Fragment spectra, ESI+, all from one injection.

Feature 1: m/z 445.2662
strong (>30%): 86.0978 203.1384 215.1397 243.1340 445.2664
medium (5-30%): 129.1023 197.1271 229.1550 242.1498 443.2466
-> Ion C20H37N4O7+, likely [M+H]+ of C20H36N4O7; structure open. RT 2.6 min.
Annotated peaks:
  129.1023 C6H13N2O+
  203.1384 C9H19N2O3+
  215.1397 C10H19N2O3+
  229.1550 C11H21N2O3+
  242.1498 C11H20N3O3+
  243.1340 C11H19N2O4+
  445.2664 C20H37N4O7+ precursor

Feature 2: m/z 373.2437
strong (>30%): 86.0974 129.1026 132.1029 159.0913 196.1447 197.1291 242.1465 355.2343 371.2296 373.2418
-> Mass differences fit H2O to 355.2343. Low-mass fragments fit 159.0913 C10H11N2+, 129.1026 C6H13N2O+. Possible markers: 159.0913 (tryptophan immonium). RT 2.6 min.

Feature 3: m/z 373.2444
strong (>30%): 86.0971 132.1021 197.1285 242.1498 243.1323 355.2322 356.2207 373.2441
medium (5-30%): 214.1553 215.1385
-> [M+H]+ of C17H32N4O5; a weak lead is Gln-Leu-Ile, CCC(C)C(NC(=O)C(CC(C)C)NC(=O)C(N)CCC(N)=O)C(=O)O or something close to it. RT 2.7 min.
Candidates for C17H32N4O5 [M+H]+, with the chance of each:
  6% Gln-Leu-Leu, CC(C)CC(NC(=O)C(CC(C)C)NC(=O)C(N)CCC(N)=O)C(=O)O
  4% Gln-Ile-Leu, CCC(C)C(NC(=O)C(N)CCC(N)=O)C(=O)NC(CC(C)C)C(=O)O
  3% Gln-Leu-Ile, CCC(C)C(NC(=O)C(CC(C)C)NC(=O)C(N)CCC(N)=O)C(=O)O
  87% not listed
Annotated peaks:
  86.0971 C5H12N+
  132.1021 C6H14NO2+
  197.1285 C10H17N2O2+
  214.1553 C10H20N3O2+
  215.1385 C10H19N2O3+
  242.1498 C11H20N3O3+
  373.2441 C17H33N4O5+ precursor

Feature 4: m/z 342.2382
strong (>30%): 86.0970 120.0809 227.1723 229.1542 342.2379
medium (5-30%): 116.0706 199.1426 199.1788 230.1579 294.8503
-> Ion C17H32N3O4+, likely [M+H]+ of C17H31N3O4; structure open. This scan alone may not settle the call. RT 2.7 min.
Candidates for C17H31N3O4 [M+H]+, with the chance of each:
  29% diprotin A, CCC(C)C(N)C(=O)N1CCCC1C(=O)NC(C(=O)O)C(C)CC
  6% Ile-Ile-Pro, CCC(C)C(N)C(=O)NC(C(=O)N1CCCC1C(=O)O)C(C)CC
  5% Ile-Leu-Pro, CCC(C)C(N)C(=O)NC(CC(C)C)C(=O)N1CCCC1C(=O)O
  4% Leu-Pro-Ile, CCC(C)C(NC(=O)C1CCCN1C(=O)C(N)CC(C)C)C(=O)O
  4% Leu-Ile-Pro, CCC(C)C(NC(=O)C(N)CC(C)C)C(=O)N1CCCC1C(=O)O
  52% not listed
Annotated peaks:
  86.0970 C5H12N+
  116.0706 C5H10NO2+
  120.0809 C8H10N+
  229.1542 C11H21N2O3+
  342.2379 C17H32N3O4+ precursor

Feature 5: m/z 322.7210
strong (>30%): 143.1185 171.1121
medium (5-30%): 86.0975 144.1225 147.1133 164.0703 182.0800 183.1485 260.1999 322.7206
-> Unassigned. RT 2.9 min.

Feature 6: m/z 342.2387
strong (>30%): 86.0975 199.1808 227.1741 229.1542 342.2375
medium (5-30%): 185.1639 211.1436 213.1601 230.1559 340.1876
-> Ion C17H32N3O4+, likely [M+H]+ of C17H31N3O4; structure open. This scan alone may not settle the call. RT 2.8 min.
Candidates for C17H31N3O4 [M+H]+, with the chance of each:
  19% diprotin A, CCC(C)C(N)C(=O)N1CCCC1C(=O)NC(C(=O)O)C(C)CC
  5% Leu-Pro-Leu, CC(C)CC(N)C(=O)N1CCCC1C(=O)NC(CC(C)C)C(=O)O
  4% Leu-Pro-Ile, CCC(C)C(NC(=O)C1CCCN1C(=O)C(N)CC(C)C)C(=O)O
  3% Ile-Pro-Leu, CCC(C)C(N)C(=O)N1CCCC1C(=O)NC(CC(C)C)C(=O)O
  69% not listed
Annotated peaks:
  86.0975 C5H12N+
  199.1808 C11H23N2O+
  211.1436 C11H19N2O2+
  213.1601 C11H21N2O2+
  229.1542 C11H21N2O3+
  342.2375 C17H32N3O4+ precursor

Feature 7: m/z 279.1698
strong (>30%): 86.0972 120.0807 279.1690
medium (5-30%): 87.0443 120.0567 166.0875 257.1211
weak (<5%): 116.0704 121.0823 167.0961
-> [M+H]+ of C15H22N2O3; a weak lead is H-Leu-Phe-OH, CC(C)CC(N)C(=O)NC(Cc1ccccc1)C(=O)O or something close to it. Class: Carboxylic acids and derivatives. This scan alone may not settle the call. RT 2.7 min.
Candidates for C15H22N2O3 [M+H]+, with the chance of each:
  19% H-Leu-Phe-OH, CC(C)CC(N)C(=O)NC(Cc1ccccc1)C(=O)O
  6% H-Ile-Phe, CCC(C)C(N)C(=O)NC(Cc1ccccc1)C(=O)O
  5% 2-(2-aminohexanoylamino)-3-phenylpropanoic acid, CCCCC(N)C(=O)NC(Cc1ccccc1)C(=O)O
  70% not listed
Annotated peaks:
  86.0972 C5H12N+
  87.0443 C4H7O2+
  116.0704 C5H10NO2+
  120.0807 C8H10N+
  279.1690 C15H23N2O3+ precursor

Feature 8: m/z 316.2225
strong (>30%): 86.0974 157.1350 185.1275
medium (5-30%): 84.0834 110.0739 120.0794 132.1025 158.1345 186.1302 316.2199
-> Ion formula C15H30N3O4+; adduct and structure open. This scan alone may not settle the call. RT 2.7 min.

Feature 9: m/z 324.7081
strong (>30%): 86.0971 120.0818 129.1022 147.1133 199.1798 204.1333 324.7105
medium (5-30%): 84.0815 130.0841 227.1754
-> Low-mass fragments fit 86.0971 C5H12N+, 84.0815 C5H10N+. Possible markers: 86.0971 (leucine or isoleucine immonium), 84.0815 (lysine or pipecolate immonium). RT 2.7 min.

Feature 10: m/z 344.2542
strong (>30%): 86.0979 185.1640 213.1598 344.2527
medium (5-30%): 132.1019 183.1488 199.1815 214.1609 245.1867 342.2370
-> Ion C17H34N3O4+, likely [M+H]+ of C17H33N3O4; structure open. This scan alone may not settle the call. RT 2.9 min.
Candidates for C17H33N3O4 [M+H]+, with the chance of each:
  15% Ile-Val-Ile, CCC(C)C(N)C(=O)NC(C(=O)NC(C(=O)O)C(C)CC)C(C)C
  6% Leu-Val-Ile, CCC(C)C(NC(=O)C(NC(=O)C(N)CC(C)C)C(C)C)C(=O)O
  4% Leu-Val-Leu, CC(C)CC(N)C(=O)NC(C(=O)NC(CC(C)C)C(=O)O)C(C)C
  4% Val-Ile-Ile, CCC(C)C(NC(=O)C(NC(=O)C(N)C(C)C)C(C)CC)C(=O)O
  4% Ile-Val-Leu, CCC(C)C(N)C(=O)NC(C(=O)NC(CC(C)C)C(=O)O)C(C)C
  67% not listed
Annotated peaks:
  132.1019 C6H14NO2+
  183.1488 C10H19N2O+
  199.1815 C11H23N2O+
  213.1598 C11H21N2O2+
  245.1867 C12H25N2O3+ (loss of C5H9NO)
  344.2527 C17H34N3O4+ precursor

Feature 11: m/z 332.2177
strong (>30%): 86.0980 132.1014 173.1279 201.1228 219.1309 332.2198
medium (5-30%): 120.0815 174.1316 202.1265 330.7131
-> Ion formula C15H30N3O5+; adduct and structure open. This scan alone may not settle the call. RT 2.7 min.

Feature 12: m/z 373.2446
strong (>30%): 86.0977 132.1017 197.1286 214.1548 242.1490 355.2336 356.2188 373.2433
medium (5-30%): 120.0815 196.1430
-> Ion C17H33N4O5+, likely [M+H]+ of C17H32N4O5; structure open. RT 2.6 min.
Annotated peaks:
  120.0815 C8H10N+
  132.1017 C6H14NO2+
  197.1286 C10H17N2O2+
  214.1548 C10H20N3O2+
  355.2336 C17H31N4O4+ (loss of H2O)
  356.2188 C17H30N3O5+ (loss of NH3)
  373.2433 C17H33N4O5+ precursor

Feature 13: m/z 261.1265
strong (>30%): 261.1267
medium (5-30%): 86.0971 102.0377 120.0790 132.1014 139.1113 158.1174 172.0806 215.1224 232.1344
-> Tentative composition C11H21N2O3S+. RT 2.7 min.
Annotated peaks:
  86.0971 C5H12N+
  102.0377 C4H8NS+
  132.1014 C6H14NO2+
  139.1113 C9H15O+
  158.1174 C8H16NO2+
  215.1224 C10H19N2OS+ (loss of CH2O2)
  261.1267 C11H21N2O3S+ precursor

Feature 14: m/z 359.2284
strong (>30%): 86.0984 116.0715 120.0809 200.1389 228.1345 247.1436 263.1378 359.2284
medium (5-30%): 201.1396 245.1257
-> Tentative composition C16H31N4O5+. RT 2.7 min.
Annotated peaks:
  116.0715 C5H10NO2+
  120.0809 C8H10N+
  200.1389 C9H18N3O2+
  228.1345 C10H18N3O3+
  245.1257 C9H17N4O4+
  247.1436 C14H19N2O2+
  359.2284 C16H31N4O5+ precursor

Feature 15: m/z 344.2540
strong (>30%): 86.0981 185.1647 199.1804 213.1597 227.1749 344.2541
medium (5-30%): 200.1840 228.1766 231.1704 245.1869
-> [M+H]+ of C17H33N3O4; a weak lead is Ile-Val-Leu, CCC(C)C(N)C(=O)NC(C(=O)NC(CC(C)C)C(=O)O)C(C)C or something close to it. RT 2.9 min.
Annotated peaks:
  185.1647 C10H21N2O+
  199.1804 C11H23N2O+
  213.1597 C11H21N2O2+
  227.1749 C12H23N2O2+
  231.1704 C11H23N2O3+
  245.1869 C12H25N2O3+ (loss of C5H9NO)
  344.2541 C17H34N3O4+ precursor

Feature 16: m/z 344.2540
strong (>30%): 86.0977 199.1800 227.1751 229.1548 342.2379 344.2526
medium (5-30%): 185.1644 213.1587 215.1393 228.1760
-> Ion formula C17H34N3O4+; adduct and structure open. RT 2.8 min.
Annotated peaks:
  185.1644 C10H21N2O+
  199.1800 C11H23N2O+
  215.1393 C10H19N2O3+
  227.1751 C12H23N2O2+
  229.1548 C11H21N2O3+
  344.2526 C17H34N3O4+ precursor

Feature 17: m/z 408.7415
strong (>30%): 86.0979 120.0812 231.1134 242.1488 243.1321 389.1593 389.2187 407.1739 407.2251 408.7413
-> Low-mass fragments fit 120.0812 C8H10N+. Possible markers: 120.0812 (phenylalanine immonium). RT 2.9 min.

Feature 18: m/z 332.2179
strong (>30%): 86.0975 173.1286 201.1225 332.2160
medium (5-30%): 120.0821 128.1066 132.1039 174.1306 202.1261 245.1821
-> Ion C15H30N3O5+, likely [M+H]+ of C15H29N3O5; structure open. This scan alone may not settle the call. RT 2.7 min.
Annotated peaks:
  86.0975 C5H12N+
  128.1066 C7H14NO+
  173.1286 C8H17N2O2+
  332.2160 C15H30N3O5+ precursor

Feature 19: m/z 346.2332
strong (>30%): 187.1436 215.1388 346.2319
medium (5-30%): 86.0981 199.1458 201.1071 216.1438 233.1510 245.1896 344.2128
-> Ion C16H32N3O5+, likely [M+H]+ of C16H31N3O5; structure open. This scan alone may not settle the call. RT 2.7 min.
Annotated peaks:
  187.1436 C9H19N2O2+
  215.1388 C10H19N2O3+
  245.1896 C15H23N3+•
  346.2319 C16H32N3O5+ precursor

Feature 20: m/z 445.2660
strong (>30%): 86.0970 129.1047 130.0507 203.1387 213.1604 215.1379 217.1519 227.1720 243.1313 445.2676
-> Ion C20H37N4O7+, likely [M+H]+ of C20H36N4O7; structure open. This scan alone may not settle the call. RT 2.6 min.
Annotated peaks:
  86.0970 C5H12N+
  130.0507 C5H8NO3+
  203.1387 C9H19N2O3+
  213.1604 C11H21N2O2+
  243.1313 C6H19N4O6+
  445.2676 C20H37N4O7+ precursor

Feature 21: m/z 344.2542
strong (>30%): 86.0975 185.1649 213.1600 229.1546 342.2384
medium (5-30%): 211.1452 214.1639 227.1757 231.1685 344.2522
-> Ion C17H34N3O4+, likely [M+H]+ of C17H33N3O4; structure open. RT 2.9 min.
Annotated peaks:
  86.0975 C5H12N+
  185.1649 C10H21N2O+
  211.1452 C11H19N2O2+
  213.1600 C11H21N2O2+
  227.1757 C12H23N2O2+
  229.1546 C11H21N2O3+
  344.2522 C17H34N3O4+ precursor

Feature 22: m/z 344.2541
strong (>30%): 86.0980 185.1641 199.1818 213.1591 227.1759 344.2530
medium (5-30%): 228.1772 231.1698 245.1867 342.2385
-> Ion C17H34N3O4+, likely [M+H]+ of C17H33N3O4; structure open. This scan alone may not settle the call. RT 2.9 min.
Candidates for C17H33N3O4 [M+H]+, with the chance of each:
  15% Ile-Val-Ile, CCC(C)C(N)C(=O)NC(C(=O)NC(C(=O)O)C(C)CC)C(C)C
  6% Leu-Val-Ile, CCC(C)C(NC(=O)C(NC(=O)C(N)CC(C)C)C(C)C)C(=O)O
  4% Leu-Val-Leu, CC(C)CC(N)C(=O)NC(C(=O)NC(CC(C)C)C(=O)O)C(C)C
  4% Val-Ile-Ile, CCC(C)C(NC(=O)C(NC(=O)C(N)C(C)C)C(C)CC)C(=O)O
  4% Ile-Val-Leu, CCC(C)C(N)C(=O)NC(C(=O)NC(CC(C)C)C(=O)O)C(C)C
  67% not listed
Annotated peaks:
  185.1641 C10H21N2O+
  213.1591 C11H21N2O2+
  227.1759 C12H23N2O2+
  231.1698 C11H23N2O3+
  245.1867 C12H25N2O3+ (loss of C5H9NO)
  344.2530 C17H34N3O4+ precursor

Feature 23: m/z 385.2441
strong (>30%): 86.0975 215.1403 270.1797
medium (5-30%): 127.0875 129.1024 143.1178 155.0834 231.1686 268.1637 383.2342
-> Tentative composition C18H33N4O5+. This scan alone may not settle the call. RT 2.7 min.
Annotated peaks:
  86.0975 C5H12N+
  127.0875 C6H11N2O+
  129.1024 C6H13N2O+
  143.1178 C7H15N2O+
  215.1403 C10H19N2O3+

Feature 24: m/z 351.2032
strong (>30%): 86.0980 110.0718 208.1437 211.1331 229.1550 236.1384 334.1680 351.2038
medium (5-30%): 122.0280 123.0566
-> Ion formula C17H27N4O4+; adduct and structure open. This scan alone may not settle the call. RT 2.6 min.

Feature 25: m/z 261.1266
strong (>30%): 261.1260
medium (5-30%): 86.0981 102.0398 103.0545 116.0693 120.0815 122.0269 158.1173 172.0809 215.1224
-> Tentative composition C11H21N2O3S+. RT 2.7 min.

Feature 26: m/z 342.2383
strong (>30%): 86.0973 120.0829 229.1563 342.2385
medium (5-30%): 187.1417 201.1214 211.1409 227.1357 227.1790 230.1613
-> Ion formula C17H32N3O4+; adduct and structure open. This scan alone may not settle the call. RT 2.7 min.

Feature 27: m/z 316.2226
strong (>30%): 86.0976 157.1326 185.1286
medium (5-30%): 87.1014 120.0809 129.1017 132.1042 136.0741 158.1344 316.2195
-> Tentative composition C15H30N3O4+. This scan alone may not settle the call. RT 2.6 min.

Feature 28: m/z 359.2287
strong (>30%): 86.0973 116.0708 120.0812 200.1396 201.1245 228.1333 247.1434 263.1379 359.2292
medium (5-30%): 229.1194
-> [M+H]+ of C16H30N4O5; a weak lead is Asn-Leu-Ile, CCC(C)C(NC(=O)C(CC(C)C)NC(=O)C(N)CC(N)=O)C(=O)O or something close to it. Class: Polypeptides. RT 2.7 min.
Annotated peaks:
  86.0973 C5H12N+
  116.0708 C5H10NO2+
  120.0812 C8H10N+
  200.1396 C9H18N3O2+
  201.1245 C9H17N2O3+
  229.1194 C10H17N2O4+
  247.1434 C14H19N2O2+
  359.2292 C16H31N4O5+ precursor

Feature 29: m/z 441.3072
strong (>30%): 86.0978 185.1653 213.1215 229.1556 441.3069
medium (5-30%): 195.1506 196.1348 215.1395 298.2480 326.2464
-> Tentative composition C22H41N4O5+. RT 2.9 min.

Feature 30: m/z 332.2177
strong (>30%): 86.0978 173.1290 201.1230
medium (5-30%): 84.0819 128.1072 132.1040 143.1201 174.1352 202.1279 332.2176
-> Ion formula C15H30N3O5+; adduct and structure open. This scan alone may not settle the call. RT 2.8 min.
Candidates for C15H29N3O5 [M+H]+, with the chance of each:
  16% Ser-Leu-Leu, CC(C)CC(NC(=O)C(CC(C)C)NC(=O)C(N)CO)C(=O)O
  13% Ser-Ile-Ile, CCC(C)C(NC(=O)C(NC(=O)C(N)CO)C(C)CC)C(=O)O
  9% Ser-Ile-Leu, CCC(C)C(NC(=O)C(N)CO)C(=O)NC(CC(C)C)C(=O)O
  7% Ser-Leu-Ile, CCC(C)C(NC(=O)C(CC(C)C)NC(=O)C(N)CO)C(=O)O
  55% not listed
Annotated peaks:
  128.1072 C7H14NO+
  173.1290 C8H17N2O2+
  201.1230 C9H17N2O3+
  332.2176 C15H30N3O5+ precursor

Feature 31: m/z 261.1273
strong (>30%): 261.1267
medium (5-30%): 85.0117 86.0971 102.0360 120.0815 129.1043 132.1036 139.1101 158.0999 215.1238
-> Tentative composition C11H21N2O3S+. This scan alone may not settle the call. RT 2.6 min.

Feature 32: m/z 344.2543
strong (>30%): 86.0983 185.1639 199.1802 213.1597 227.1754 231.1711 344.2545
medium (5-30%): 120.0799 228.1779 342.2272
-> Tentative composition C17H34N3O4+. RT 2.9 min.
Candidates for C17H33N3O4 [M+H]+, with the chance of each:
  5% Leu-Leu-Val, CC(C)CC(N)C(=O)NC(CC(C)C)C(=O)NC(C(=O)O)C(C)C
  5% Ile-Ile-Val, CCC(C)C(N)C(=O)NC(C(=O)NC(C(=O)O)C(C)C)C(C)CC
  90% not listed
Annotated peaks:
  199.1802 C11H23N2O+
  213.1597 C11H21N2O2+
  227.1754 C12H23N2O2+
  231.1711 C11H23N2O3+
  344.2545 C17H34N3O4+ precursor

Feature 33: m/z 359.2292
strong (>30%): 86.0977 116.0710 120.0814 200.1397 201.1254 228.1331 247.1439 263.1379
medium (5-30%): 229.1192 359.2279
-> Tentative composition C16H31N4O5+. RT 2.7 min.
Annotated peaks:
  116.0710 C5H10NO2+
  120.0814 C8H10N+
  200.1397 C9H18N3O2+
  229.1192 C10H17N2O4+
  247.1439 C14H19N2O2+
  359.2279 C16H31N4O5+ precursor

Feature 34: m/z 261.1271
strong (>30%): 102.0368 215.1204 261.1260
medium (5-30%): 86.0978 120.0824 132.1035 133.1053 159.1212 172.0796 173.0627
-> Ion C11H21N2O3S+, likely [M+H]+ of C11H20N2O3S; structure open. RT 2.7 min.

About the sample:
Organism or sample type: Mus musculus
Acquired on: maXis
This injection: genotype: wild type; treatment: high-fat diet; antibiotics: none; health: NASH, obesity, HCC; time: 11 months; strain: C57Bl/6; method: reverse phase C18, ESI positive, maXis Impact HD; extract: ethanol-water (9:1); material: feces
Data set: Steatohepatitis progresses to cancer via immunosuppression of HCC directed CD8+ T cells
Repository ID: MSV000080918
